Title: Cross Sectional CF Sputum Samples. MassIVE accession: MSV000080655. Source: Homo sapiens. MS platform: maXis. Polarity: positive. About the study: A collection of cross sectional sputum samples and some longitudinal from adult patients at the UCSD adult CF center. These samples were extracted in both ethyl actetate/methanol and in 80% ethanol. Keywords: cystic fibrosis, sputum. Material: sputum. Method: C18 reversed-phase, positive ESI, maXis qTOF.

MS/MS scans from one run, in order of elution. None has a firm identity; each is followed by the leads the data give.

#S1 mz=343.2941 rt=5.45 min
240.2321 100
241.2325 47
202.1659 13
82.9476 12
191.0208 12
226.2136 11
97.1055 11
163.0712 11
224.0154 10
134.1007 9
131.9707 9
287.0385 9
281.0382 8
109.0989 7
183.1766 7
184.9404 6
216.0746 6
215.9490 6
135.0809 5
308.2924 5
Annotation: Ion formula C19H39N2O3+; adduct and structure open.

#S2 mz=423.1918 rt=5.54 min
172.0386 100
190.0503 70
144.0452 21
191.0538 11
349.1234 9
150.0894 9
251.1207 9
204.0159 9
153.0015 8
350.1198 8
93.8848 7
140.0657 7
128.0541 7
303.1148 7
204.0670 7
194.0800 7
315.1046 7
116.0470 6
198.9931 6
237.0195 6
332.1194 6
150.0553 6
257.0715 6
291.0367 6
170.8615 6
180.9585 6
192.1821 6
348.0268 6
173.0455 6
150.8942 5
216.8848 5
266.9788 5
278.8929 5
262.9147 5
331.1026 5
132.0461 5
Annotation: C24H27N2O5+; most likely C24H26N2O5 as [M+H]+. No structure assigned.
Ranked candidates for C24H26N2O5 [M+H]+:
  CC(C)(C)c1ccc(OCCNC(=O)COC(=O)C=Cc2nc3ccccc3o2)cc1 0.10
  CC(C)(C)c1cc(C(C)(C)C)c([N+](=O)[O-])cc1OC(=O)c1c[nH]c2ccccc2c1=O 0.09
  Cc1cc(C)c(C)c(OCCCNC(=O)COC(=O)C=Cc2nc3ccccc3o2)c1 0.03
  other 0.78

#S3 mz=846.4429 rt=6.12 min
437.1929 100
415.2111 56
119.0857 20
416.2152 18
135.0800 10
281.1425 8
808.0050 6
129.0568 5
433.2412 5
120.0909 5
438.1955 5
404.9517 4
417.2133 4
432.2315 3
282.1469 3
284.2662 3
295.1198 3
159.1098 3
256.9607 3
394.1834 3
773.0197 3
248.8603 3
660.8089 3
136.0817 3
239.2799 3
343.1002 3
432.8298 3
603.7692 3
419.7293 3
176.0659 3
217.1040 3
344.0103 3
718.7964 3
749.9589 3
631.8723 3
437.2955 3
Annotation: Ion formula probably C48H64NO12+. This ion alone may not settle the call.

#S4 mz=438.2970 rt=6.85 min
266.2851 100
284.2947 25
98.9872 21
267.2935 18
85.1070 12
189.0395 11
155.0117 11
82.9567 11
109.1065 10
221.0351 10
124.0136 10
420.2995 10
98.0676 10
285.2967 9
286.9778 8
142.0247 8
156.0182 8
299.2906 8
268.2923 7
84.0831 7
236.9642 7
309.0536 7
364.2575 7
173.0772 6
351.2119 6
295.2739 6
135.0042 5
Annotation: A weak lead: LPE O-16:1, C21H44NO6P, [M+H]+.

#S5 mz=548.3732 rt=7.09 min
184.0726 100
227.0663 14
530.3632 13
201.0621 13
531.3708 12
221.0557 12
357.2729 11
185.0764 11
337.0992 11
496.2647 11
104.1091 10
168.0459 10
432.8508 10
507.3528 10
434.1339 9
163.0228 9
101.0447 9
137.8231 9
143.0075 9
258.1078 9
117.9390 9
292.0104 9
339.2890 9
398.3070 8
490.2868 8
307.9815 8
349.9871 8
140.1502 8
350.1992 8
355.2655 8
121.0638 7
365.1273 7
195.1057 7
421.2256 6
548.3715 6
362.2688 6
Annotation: Neutral losses: H2O to 530.3632. A weak lead: LPC 20:2, C28H54NO7P, [M+H]+.

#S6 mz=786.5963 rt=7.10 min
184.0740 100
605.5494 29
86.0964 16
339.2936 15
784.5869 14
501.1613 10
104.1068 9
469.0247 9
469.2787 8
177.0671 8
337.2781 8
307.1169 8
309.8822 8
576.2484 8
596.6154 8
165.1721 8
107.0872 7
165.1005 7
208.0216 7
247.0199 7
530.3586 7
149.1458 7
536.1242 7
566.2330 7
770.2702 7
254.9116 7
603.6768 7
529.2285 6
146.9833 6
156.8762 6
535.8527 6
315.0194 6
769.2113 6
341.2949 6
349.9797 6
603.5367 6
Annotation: Ion formula probably C44H85NO8P+. Likely class: Glycerophospholipids.

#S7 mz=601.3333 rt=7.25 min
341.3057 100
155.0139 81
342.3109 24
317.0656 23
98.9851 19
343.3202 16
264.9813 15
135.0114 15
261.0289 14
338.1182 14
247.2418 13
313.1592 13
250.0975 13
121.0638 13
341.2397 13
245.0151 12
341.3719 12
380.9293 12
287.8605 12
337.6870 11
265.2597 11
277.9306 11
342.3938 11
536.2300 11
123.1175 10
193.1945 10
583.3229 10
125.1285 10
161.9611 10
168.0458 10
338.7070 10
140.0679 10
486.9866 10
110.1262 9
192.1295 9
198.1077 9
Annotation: Neutral losses: H2O to 583.3229. A weak lead: LPI 18:0, C27H53O12P, [M+H]+.

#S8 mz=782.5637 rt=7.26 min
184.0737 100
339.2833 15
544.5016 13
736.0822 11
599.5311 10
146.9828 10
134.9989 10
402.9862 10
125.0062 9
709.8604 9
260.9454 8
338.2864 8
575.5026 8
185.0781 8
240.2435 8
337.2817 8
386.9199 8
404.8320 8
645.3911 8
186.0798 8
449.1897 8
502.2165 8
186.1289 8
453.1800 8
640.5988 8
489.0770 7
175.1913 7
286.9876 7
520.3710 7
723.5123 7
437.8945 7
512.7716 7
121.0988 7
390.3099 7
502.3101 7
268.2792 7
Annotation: A weak lead: PC 36:4, C44H80NO8P, [M+H]+. This scan alone may not settle the call.
